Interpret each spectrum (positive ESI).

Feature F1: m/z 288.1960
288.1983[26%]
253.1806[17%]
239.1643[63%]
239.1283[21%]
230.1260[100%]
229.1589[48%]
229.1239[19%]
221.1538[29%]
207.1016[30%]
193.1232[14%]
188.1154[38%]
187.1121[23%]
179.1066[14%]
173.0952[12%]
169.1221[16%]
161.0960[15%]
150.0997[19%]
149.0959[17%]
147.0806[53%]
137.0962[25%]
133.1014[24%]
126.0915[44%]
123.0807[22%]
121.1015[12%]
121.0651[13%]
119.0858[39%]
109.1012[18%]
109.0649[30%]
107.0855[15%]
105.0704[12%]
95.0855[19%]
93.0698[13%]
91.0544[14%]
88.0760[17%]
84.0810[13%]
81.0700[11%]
Ion formula probably C18H26NO2+. (p = 0.72). Retention time: 562 s.
Peaks:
m/z 81.0700 C6H9+
m/z 91.0544 C7H7+ loss of C11H19NO2
m/z 93.0698 C7H9+ loss of C11H17NO2
m/z 95.0855 C7H11+ loss of C11H15NO2
m/z 105.0704 C8H9+ loss of C10H17NO2
m/z 107.0855 C8H11+ loss of C10H15NO2
m/z 109.0649 C7H9O+ loss of C11H17NO
m/z 109.1012 C8H13+ loss of C10H13NO2
m/z 119.0858 C9H11+ loss of C9H15NO2
m/z 121.0651 C8H9O+ loss of C10H17NO
m/z 121.1015 C9H13+ loss of C9H13NO2
m/z 123.0807 C8H11O+ loss of C10H15NO
m/z 137.0962 C9H13O+ loss of C9H13NO
m/z 147.0806 C10H11O+ loss of C8H15NO
m/z 149.0959 C10H13O+ loss of C8H13NO
m/z 161.0960 C11H13O+ loss of C7H13NO
m/z 169.1221 C10H17O2+ loss of C8H9N
m/z 179.1066 C11H15O2+ loss of C7H11N
m/z 187.1121 C13H15O+ loss of C5H11NO
m/z 193.1232 C12H17O2+ loss of C6H9N
m/z 221.1538 C14H21O2+ loss of C4H5N
m/z 229.1589 C16H21O+ loss of C2H5NO
m/z 288.1983 precursor

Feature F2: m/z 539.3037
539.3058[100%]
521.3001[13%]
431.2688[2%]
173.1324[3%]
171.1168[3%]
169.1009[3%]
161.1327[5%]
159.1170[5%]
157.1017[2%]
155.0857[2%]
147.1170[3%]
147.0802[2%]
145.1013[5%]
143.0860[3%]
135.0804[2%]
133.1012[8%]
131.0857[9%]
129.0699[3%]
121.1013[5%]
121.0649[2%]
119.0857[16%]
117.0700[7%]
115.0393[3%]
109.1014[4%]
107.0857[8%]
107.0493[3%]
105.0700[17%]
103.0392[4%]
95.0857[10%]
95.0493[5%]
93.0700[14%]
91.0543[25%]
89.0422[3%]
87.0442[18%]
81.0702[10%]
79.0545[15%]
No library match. Ranked ion formulas (unconfirmed): C29H47O7S+ (94% of fragment height). The first would be C29H46O7S as [M+H]+. If C29H47O7S+: assigned ions: 173.1324 C13H17+, 171.1168 C13H15+, 169.1009 C13H13+, 161.1327 C12H17+, 159.1170 C12H15+, 157.1017 C12H13+, 155.0857 C12H11+, 147.1170 C11H15+, 147.0802 C10H11O+, 143.0860 C11H11+, 135.0804 C9H11O+, 131.0857 C10H11+, 129.0699 C10H9+, 121.1013 C9H13+, 121.0649 C8H9O+, 119.0857 C9H11+, 117.0700 C9H9+, 115.0393 C5H7O3+, 109.1014 C8H13+, 107.0857 C8H11+, 107.0493 C7H7O+, 105.0700 C8H9+, 103.0392 C4H7O3+, 95.0857 C7H11+, 95.0493 C6H7O+, 93.0700 C7H9+, 91.0543 C7H7+, 89.0422 C4H9S+, 87.0442 C4H7O2+, 81.0702 C6H9+, 79.0545 C6H7+. Retention time: 570 s.

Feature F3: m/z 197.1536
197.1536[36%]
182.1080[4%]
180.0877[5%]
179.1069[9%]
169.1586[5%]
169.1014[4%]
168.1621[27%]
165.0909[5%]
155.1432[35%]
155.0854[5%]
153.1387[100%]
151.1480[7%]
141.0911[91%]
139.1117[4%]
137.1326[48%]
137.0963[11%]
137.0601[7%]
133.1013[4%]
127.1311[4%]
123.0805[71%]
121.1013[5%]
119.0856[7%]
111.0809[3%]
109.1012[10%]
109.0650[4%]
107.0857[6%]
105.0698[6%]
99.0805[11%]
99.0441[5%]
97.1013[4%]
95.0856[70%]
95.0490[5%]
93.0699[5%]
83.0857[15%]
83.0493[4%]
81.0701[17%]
The ion is C12H21O2+. (p = 1.00). Retention time: 573 s.
Peaks:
m/z 81.0701 C6H9+ loss of C6H12O2
m/z 83.0857 C6H11+ loss of C6H10O2
m/z 93.0699 C7H9+ loss of C5H12O2
m/z 95.0490 C6H7O+ loss of C6H14O
m/z 95.0856 C7H11+ loss of C5H10O2
m/z 97.1013 C7H13+ loss of C5H8O2
m/z 99.0441 C5H7O2+ loss of C7H14
m/z 99.0805 C6H11O+ loss of C6H10O
m/z 105.0698 C8H9+ loss of C4H12O2
m/z 107.0857 C8H11+ loss of C4H10O2
m/z 109.0650 C7H9O+ loss of C5H12O
m/z 109.1012 C8H13+ loss of C4H8O2
m/z 119.0856 C9H11+ loss of C3H10O2
m/z 121.1013 C9H13+ loss of C3H8O2
m/z 123.0805 C8H11O+ loss of C4H10O
m/z 137.0963 C9H13O+ loss of C3H8O
m/z 137.1326 C10H17+ loss of C2H4O2
m/z 141.0911 C8H13O2+ loss of C4H8
m/z 151.1480 C11H19+ loss of CH2O2
m/z 155.1432 C10H19O+ loss of C2H2O
m/z 169.1586 C11H21O+ loss of CO
m/z 197.1536 precursor

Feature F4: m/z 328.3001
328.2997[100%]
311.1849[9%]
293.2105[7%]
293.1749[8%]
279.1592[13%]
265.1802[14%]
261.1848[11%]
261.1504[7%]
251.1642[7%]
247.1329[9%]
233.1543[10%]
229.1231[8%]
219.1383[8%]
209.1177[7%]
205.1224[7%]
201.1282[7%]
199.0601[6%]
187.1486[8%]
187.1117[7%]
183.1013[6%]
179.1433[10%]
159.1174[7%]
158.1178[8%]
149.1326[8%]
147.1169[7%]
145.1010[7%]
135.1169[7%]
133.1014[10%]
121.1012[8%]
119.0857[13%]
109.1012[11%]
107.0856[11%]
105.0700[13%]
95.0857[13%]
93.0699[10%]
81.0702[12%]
The ion is C23H38N+. This scan alone may not settle the call. Retention time: 575 s.

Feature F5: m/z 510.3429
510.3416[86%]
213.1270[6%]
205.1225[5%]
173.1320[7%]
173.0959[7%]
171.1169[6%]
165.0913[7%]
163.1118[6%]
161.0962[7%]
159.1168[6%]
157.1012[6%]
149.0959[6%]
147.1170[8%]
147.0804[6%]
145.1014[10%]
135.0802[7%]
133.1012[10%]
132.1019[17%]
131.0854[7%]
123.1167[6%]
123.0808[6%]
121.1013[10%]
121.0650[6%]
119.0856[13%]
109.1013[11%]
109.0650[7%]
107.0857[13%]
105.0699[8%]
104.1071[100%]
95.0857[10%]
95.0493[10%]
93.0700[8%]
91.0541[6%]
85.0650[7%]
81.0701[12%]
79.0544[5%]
[M+H]+ of C28H47NO7; probably LDGCC 18:4, CCC=CCC=CCC=CCC=CCCCCC(=O)OCC(O)COC(OCC[N+](C)(C)C)C(=O)[O-] or a near isomer. (p = 0.71). Retention time: 563 s.
Peaks:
m/z 79.0544 C6H7+
m/z 81.0701 C6H9+
m/z 85.0650 C5H9O+
m/z 91.0541 C7H7+
m/z 93.0700 C7H9+
m/z 95.0493 C6H7O+
m/z 95.0857 C7H11+
m/z 104.1071 C5H14NO+
m/z 105.0699 C8H9+
m/z 107.0857 C8H11+
m/z 109.0650 C7H9O+
m/z 109.1013 C8H13+
m/z 119.0856 C9H11+
m/z 121.0650 C8H9O+
m/z 121.1013 C9H13+
m/z 123.0808 C8H11O+
m/z 123.1167 C9H15+
m/z 131.0854 C10H11+
m/z 132.1019 C6H14NO2+
m/z 135.0802 C9H11O+
m/z 147.0804 C10H11O+
m/z 147.1170 C11H15+
m/z 149.0959 C10H13O+
m/z 157.1012 C12H13+
m/z 159.1168 C12H15+
m/z 161.0962 C11H13O+
m/z 163.1118 C11H15O+
m/z 165.0913 C10H13O2+
m/z 171.1169 C13H15+
m/z 173.0959 C12H13O+
m/z 173.1320 C13H17+
m/z 205.1225 C13H17O2+
m/z 213.1270 C15H17O+
m/z 510.3416 precursor

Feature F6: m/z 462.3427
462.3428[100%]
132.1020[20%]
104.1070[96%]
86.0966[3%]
[M+H]+ of C24H47NO7; a weak lead is LDGCC 14:0, CCCCCCCCCCCCCC(=O)OCC(O)COC(OCC[N+](C)(C)C)C(=O)[O-] or something close to it. (p = 0.63). Retention time: 573 s.
Candidates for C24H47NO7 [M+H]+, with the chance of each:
LDGCC 14:0, CCCCCCCCCCCCCC(=O)OCC(O)COC(OCC[N+](C)(C)C)C(=O)[O-] (0.63)
something else (0.37)
Peaks:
m/z 104.1070 C5H14NO+
m/z 132.1020 C6H14NO2+
m/z 462.3428 precursor

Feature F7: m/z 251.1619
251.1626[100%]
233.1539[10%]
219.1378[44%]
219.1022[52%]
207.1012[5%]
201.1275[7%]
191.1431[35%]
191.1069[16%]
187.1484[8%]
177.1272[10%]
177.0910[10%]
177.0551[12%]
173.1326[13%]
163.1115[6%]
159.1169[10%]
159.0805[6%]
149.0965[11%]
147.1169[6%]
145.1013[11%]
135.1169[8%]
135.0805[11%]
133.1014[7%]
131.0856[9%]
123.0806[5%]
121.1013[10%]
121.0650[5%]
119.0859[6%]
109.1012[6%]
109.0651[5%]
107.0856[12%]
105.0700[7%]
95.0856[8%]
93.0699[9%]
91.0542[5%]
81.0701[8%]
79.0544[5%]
C13H24NaO3+; most likely C13H24O3 as [M+Na]+. No structure assigned. Another ion of the same compound would help confirm this. (p = 0.93). Retention time: 573 s.
Peaks:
m/z 79.0544 C6H7+ loss of C7H17NaO3
m/z 81.0701 C6H9+ loss of C7H15NaO3
m/z 91.0542 C7H7+ loss of C6H17NaO3
m/z 93.0699 C7H9+ loss of C6H15NaO3
m/z 95.0856 C7H11+ loss of C6H13NaO3
m/z 105.0700 C8H9+ loss of C5H15NaO3
m/z 107.0856 C8H11+ loss of C5H13NaO3
m/z 109.0651 C7H9O+ loss of C6H15NaO2
m/z 109.1012 C8H13+ loss of C5H11NaO3
m/z 119.0859 C9H11+ loss of C4H13NaO3
m/z 121.0650 C8H9O+ loss of C5H15NaO2
m/z 121.1013 C9H13+ loss of C4H11NaO3
m/z 123.0806 C8H11O+ loss of C5H13NaO2
m/z 131.0856 C10H11+ loss of C3H13NaO3
m/z 135.0805 C9H11O+ loss of C4H13NaO2
m/z 135.1169 C10H15+ loss of C3H9NaO3
m/z 147.1169 C11H15+ loss of C2H9NaO3
m/z 149.0965 C10H13O+ loss of C3H11NaO2
m/z 159.1169 C12H15+ loss of CH9NaO3
m/z 163.1115 C11H15O+ loss of C2H9NaO2
m/z 173.1326 C13H17+ loss of H7NaO3
m/z 177.1272 C12H17O+ loss of CH7NaO2
m/z 191.1431 C13H19O+ loss of H5NaO2
m/z 251.1626 precursor

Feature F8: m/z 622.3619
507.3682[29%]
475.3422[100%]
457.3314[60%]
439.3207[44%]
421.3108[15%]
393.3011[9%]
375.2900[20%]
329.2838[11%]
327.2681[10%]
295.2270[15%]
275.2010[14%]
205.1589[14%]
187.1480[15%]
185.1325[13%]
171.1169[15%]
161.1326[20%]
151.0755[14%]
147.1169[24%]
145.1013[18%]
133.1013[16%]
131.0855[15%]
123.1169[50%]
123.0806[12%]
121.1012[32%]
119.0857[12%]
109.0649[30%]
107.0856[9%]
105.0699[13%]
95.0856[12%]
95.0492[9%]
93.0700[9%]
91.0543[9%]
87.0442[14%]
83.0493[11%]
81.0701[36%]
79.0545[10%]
C30H56NO10S+; most likely C30H52O10S as [M+NH4]+. No structure assigned. (p = 0.82). Retention time: 566 s.
Peaks:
m/z 79.0545 C6H7+
m/z 81.0701 C6H9+
m/z 83.0493 C5H7O+
m/z 87.0442 C4H7O2+
m/z 91.0543 C7H7+
m/z 93.0700 C7H9+
m/z 95.0492 C6H7O+
m/z 95.0856 C7H11+
m/z 105.0699 C8H9+
m/z 107.0856 C8H11+
m/z 109.0649 C7H9O+
m/z 119.0857 C9H11+
m/z 121.1012 C9H13+
m/z 123.0806 C8H11O+
m/z 123.1169 C9H15+
m/z 131.0855 C10H11+
m/z 147.1169 C11H15+
m/z 151.0755 C9H11O2+
m/z 161.1326 C12H17+
m/z 171.1169 C13H15+
m/z 185.1325 C14H17+
m/z 187.1480 C14H19+
m/z 205.1589 C14H21O+
m/z 275.2010 C18H27O2+
m/z 295.2270 C18H31O3+
m/z 327.2681 C23H35O+
m/z 329.2838 C23H37O+
m/z 375.2900 C24H39O3+
m/z 393.3011 C24H41O4+
m/z 421.3108 C29H41O2+
m/z 439.3207 C29H43O3+ loss of CH13NO7S
m/z 457.3314 C29H45O4+ loss of CH11NO6S
m/z 475.3422 C29H47O5+ loss of CH9NO5S

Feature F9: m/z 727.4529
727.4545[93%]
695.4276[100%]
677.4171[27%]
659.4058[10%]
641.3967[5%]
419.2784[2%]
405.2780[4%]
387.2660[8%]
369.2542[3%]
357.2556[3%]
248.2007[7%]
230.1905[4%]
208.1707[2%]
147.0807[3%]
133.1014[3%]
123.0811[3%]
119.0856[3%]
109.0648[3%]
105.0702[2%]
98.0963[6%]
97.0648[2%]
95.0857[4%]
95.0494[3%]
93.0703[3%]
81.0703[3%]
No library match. No formula scored well. Losses from the precursor: CH4O to 695.4276. By mass alone: 98.0963 C6H12N+. Retention time: 567 s.

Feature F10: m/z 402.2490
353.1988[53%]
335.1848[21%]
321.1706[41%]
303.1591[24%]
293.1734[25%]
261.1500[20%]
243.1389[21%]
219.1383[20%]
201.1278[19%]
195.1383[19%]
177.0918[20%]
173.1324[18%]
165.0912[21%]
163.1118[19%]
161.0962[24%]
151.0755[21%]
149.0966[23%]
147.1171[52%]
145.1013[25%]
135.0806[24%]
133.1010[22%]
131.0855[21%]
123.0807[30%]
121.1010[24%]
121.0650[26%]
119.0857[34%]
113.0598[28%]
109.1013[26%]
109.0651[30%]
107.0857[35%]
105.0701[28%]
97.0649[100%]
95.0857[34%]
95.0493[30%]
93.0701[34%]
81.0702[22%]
Ion formula probably C20H36NO7+. This spectrum alone may not be enough to confirm it. (p = 0.54). Retention time: 574 s.
Peaks:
m/z 81.0702 C6H9+
m/z 93.0701 C7H9+
m/z 95.0493 C6H7O+
m/z 95.0857 C7H11+
m/z 97.0649 C6H9O+
m/z 105.0701 C8H9+
m/z 107.0857 C8H11+
m/z 109.0651 C7H9O+
m/z 109.1013 C8H13+
m/z 113.0598 C6H9O2+
m/z 119.0857 C9H11+
m/z 121.0650 C8H9O+
m/z 121.1010 C9H13+
m/z 123.0807 C8H11O+
m/z 131.0855 C10H11+
m/z 135.0806 C9H11O+
m/z 147.1171 C11H15+
m/z 149.0966 C10H13O+
m/z 151.0755 C9H11O2+
m/z 161.0962 C11H13O+
m/z 163.1118 C11H15O+
m/z 165.0912 C10H13O2+
m/z 173.1324 C13H17+
m/z 177.0918 C11H13O2+
m/z 195.1383 C12H19O2+
m/z 201.1278 C14H17O+
m/z 219.1383 C14H19O2+ loss of C6H17NO5
m/z 303.1591 C18H23O4+ loss of C2H13NO3
m/z 321.1706 C18H25O5+ loss of C2H11NO2
m/z 335.1848 C19H27O5+ loss of CH9NO2

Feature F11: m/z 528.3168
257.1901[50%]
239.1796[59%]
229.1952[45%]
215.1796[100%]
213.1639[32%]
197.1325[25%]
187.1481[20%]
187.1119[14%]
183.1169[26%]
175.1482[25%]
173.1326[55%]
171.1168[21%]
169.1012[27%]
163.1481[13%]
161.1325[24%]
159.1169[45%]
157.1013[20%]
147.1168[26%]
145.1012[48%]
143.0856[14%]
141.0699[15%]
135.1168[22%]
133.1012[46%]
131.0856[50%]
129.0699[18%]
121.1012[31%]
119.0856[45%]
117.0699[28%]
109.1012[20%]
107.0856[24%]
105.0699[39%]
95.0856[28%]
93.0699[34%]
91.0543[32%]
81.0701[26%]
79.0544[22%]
Ion formula probably C27H46NO9+. (p = 0.60). Retention time: 575 s.
Peaks:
m/z 79.0544 C6H7+
m/z 81.0701 C6H9+
m/z 91.0543 C7H7+
m/z 93.0699 C7H9+
m/z 95.0856 C7H11+
m/z 105.0699 C8H9+
m/z 107.0856 C8H11+
m/z 109.1012 C8H13+
m/z 117.0699 C9H9+
m/z 119.0856 C9H11+
m/z 121.1012 C9H13+
m/z 129.0699 C10H9+
m/z 131.0856 C10H11+
m/z 135.1168 C10H15+
m/z 141.0699 C11H9+
m/z 143.0856 C11H11+
m/z 147.1168 C11H15+
m/z 157.1013 C12H13+
m/z 159.1169 C12H15+
m/z 161.1325 C12H17+
m/z 163.1481 C12H19+
m/z 169.1012 C13H13+
m/z 171.1168 C13H15+
m/z 173.1326 C13H17+
m/z 175.1482 C13H19+
m/z 183.1169 C14H15+
m/z 187.1119 C13H15O+
m/z 187.1481 C14H19+
m/z 197.1325 C15H17+
m/z 213.1639 C16H21+
m/z 215.1796 C16H23+
m/z 229.1952 C17H25+
m/z 239.1796 C18H23+
m/z 257.1901 C18H25O+

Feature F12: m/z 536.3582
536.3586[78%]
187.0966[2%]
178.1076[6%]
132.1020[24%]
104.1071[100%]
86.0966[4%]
The ion is C30H50NO7+. This scan alone may not settle the call. (p = 0.97). Retention time: 570 s.
Peaks:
m/z 86.0966 C5H12N+
m/z 104.1071 C5H14NO+
m/z 132.1020 C6H14NO2+
m/z 178.1076 C7H16NO4+
m/z 536.3586 precursor

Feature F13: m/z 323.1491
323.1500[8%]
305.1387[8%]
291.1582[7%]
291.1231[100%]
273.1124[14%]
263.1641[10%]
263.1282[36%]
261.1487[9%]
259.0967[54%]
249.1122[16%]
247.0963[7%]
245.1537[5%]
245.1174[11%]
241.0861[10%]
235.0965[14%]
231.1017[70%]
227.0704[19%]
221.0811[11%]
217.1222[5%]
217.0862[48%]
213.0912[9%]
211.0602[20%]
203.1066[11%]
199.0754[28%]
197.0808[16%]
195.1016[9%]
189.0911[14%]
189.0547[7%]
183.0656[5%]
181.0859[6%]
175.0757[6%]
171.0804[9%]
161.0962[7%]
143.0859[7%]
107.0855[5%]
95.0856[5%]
[M+H]+ of C17H22O6; a weak lead is COC(=O)CCC(C)=CCC1=C(C)C(=O)C(OC)=C(OC)C1=O or something close to it. (p = 0.51). Retention time: 565 s.
Candidates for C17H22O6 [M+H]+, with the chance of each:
COC(=O)CCC(C)=CCC1=C(C)C(=O)C(OC)=C(OC)C1=O (0.35)
COC(=O)C1CCC(C2=C(C)C(=O)C(OC)=C(OC)C2=O)CC1 (0.03)
something else (0.62)
Peaks:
m/z 95.0856 C7H11+
m/z 107.0855 C8H11+
m/z 143.0859 C11H11+ loss of C6H12O6
m/z 161.0962 C11H13O+ loss of C6H10O5
m/z 171.0804 C12H11O+ loss of C5H12O5
m/z 175.0757 C11H11O2+ loss of C6H12O4
m/z 181.0859 C10H13O3+ loss of C7H10O3
m/z 183.0656 C9H11O4+ loss of C8H12O2
m/z 189.0547 C11H9O3+ loss of C6H14O3
m/z 189.0911 C12H13O2+ loss of C5H10O4
m/z 195.1016 C11H15O3+ loss of C6H8O3
m/z 197.0808 C10H13O4+ loss of C7H10O2
m/z 203.1066 C13H15O2+ loss of C4H8O4
m/z 211.0602 C10H11O5+ loss of C7H12O
m/z 213.0912 C14H13O2+ loss of C3H10O4
m/z 217.0862 C13H13O3+ loss of C4H10O3
m/z 217.1222 C14H17O2+ loss of C3H6O4
m/z 221.0811 C12H13O4+ loss of C5H10O2
m/z 227.0704 C14H11O3+ loss of C3H12O3
m/z 231.1017 C14H15O3+ loss of C3H8O3
m/z 235.0965 C13H15O4+ loss of C4H8O2
m/z 241.0861 C15H13O3+ loss of C2H10O3
m/z 245.1174 C15H17O3+ loss of C2H6O3
m/z 245.1537 C16H21O2+ loss of CH2O4
m/z 247.0963 C14H15O4+ loss of C3H8O2
m/z 249.1122 C14H17O4+ loss of C3H6O2
m/z 259.0967 C15H15O4+ loss of C2H8O2
m/z 261.1487 C16H21O3+ loss of CH2O3
m/z 263.1282 C15H19O4+ loss of C2H4O2
m/z 273.1124 C16H17O4+ loss of CH6O2
m/z 291.1231 C16H19O5+ loss of CH4O
m/z 305.1387 C17H21O5+ loss of H2O
m/z 323.1500 precursor

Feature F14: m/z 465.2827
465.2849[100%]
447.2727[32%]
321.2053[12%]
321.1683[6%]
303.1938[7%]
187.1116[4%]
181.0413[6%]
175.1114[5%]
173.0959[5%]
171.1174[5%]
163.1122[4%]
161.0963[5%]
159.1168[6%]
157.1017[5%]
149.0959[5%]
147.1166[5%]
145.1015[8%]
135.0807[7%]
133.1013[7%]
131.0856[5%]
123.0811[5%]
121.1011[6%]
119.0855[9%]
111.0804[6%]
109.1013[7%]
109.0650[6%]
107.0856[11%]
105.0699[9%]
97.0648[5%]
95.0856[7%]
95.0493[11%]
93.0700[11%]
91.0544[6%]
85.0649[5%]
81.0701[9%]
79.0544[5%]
Ion formula probably C24H42NaO7+. (p = 0.79). Retention time: 571 s.
Peaks:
m/z 79.0544 C6H7+
m/z 81.0701 C6H9+
m/z 85.0649 C5H9O+
m/z 91.0544 C7H7+
m/z 93.0700 C7H9+
m/z 95.0493 C6H7O+
m/z 95.0856 C7H11+
m/z 97.0648 C6H9O+
m/z 105.0699 C8H9+
m/z 107.0856 C8H11+
m/z 109.0650 C7H9O+
m/z 109.1013 C8H13+
m/z 111.0804 C7H11O+
m/z 119.0855 C9H11+
m/z 121.1011 C9H13+
m/z 123.0811 C8H11O+
m/z 131.0856 C10H11+
m/z 135.0807 C9H11O+
m/z 147.1166 C11H15+
m/z 149.0959 C10H13O+
m/z 157.1017 C12H13+
m/z 159.1168 C12H15+
m/z 161.0963 C11H13O+
m/z 163.1122 C11H15O+
m/z 171.1174 C13H15+
m/z 173.0959 C12H13O+
m/z 175.1114 C12H15O+
m/z 187.1116 C13H15O+
m/z 303.1938 C17H28NaO3+ loss of C7H14O4
m/z 321.1683 C16H26NaO5+ loss of C8H16O2
m/z 447.2727 C24H40NaO6+ loss of H2O
m/z 465.2849 precursor

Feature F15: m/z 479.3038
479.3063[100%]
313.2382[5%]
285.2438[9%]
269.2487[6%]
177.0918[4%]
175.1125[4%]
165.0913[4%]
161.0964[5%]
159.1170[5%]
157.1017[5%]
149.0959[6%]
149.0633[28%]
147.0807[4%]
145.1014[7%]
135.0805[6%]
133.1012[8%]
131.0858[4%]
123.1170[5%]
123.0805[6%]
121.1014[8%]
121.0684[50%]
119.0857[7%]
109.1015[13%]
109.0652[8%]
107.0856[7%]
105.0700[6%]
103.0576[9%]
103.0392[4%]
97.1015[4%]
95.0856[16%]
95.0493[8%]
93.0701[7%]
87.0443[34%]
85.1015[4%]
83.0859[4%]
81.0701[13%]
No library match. Ranked ion formulas (unconfirmed): C24H47O7S+ (92% of fragment height). The first would be C24H46O7S as [M+H]+. If C24H47O7S+: main product ions: 313.2382 C18H33O4+, 269.2487 C17H33O2+, 177.0918 C11H13O2+, 175.1125 C12H15O+, 165.0913 C10H13O2+, 161.0964 C11H13O+, 159.1170 C12H15+, 157.1017 C12H13+, 149.0959 C10H13O+, 149.0633 C6H13O2S+, 147.0807 C10H11O+, 135.0805 C9H11O+, 131.0858 C10H11+, 123.1170 C9H15+, 123.0805 C8H11O+, 121.1014 C9H13+, 121.0684 C5H13OS+, 119.0857 C9H11+, 109.1015 C8H13+, 109.0652 C7H9O+, 107.0856 C8H11+, 105.0700 C8H9+, 103.0576 C5H11S+, 103.0392 C4H7O3+, 97.1015 C7H13+, 95.0856 C7H11+, 95.0493 C6H7O+, 93.0701 C7H9+, 87.0443 C4H7O2+, 85.1015 C6H13+, 83.0859 C6H11+, 81.0701 C6H9+. Retention time: 574 s.

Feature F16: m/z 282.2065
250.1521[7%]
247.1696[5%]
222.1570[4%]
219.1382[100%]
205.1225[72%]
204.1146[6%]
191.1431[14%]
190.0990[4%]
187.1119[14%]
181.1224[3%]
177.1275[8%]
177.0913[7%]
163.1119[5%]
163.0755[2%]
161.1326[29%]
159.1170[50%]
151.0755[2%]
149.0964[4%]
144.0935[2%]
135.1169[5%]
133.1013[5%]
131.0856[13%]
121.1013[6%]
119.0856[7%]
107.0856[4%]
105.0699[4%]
C16H28NO3+; most likely C16H24O3 as [M+NH4]+. No structure assigned. (p = 0.81). Retention time: 564 s.
Peaks:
m/z 105.0699 C8H9+ loss of C8H19NO3
m/z 107.0856 C8H11+ loss of C8H17NO3
m/z 119.0856 C9H11+ loss of C7H17NO3
m/z 121.1013 C9H13+ loss of C7H15NO3
m/z 131.0856 C10H11+ loss of C6H17NO3
m/z 135.1169 C10H15+ loss of C6H13NO3
m/z 149.0964 C10H13O+ loss of C6H15NO2
m/z 161.1326 C12H17+ loss of C4H11NO3
m/z 163.1119 C11H15O+ loss of C5H13NO2
m/z 177.1275 C12H17O+ loss of C4H11NO2
m/z 187.1119 C13H15O+ loss of C3H13NO2
m/z 191.1431 C13H19O+ loss of C3H9NO2
m/z 205.1225 C13H17O2+ loss of C3H11NO
m/z 219.1382 C14H19O2+ loss of C2H9NO
m/z 247.1696 C16H23O2+ loss of H2O + NH3

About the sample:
Source given for the study: Ocean Environmental Samples
Instrument: Q Exactive
Method: Q Exactive LC-MS
Study: 220420 PlumesBlooms EnvMetabOrbi
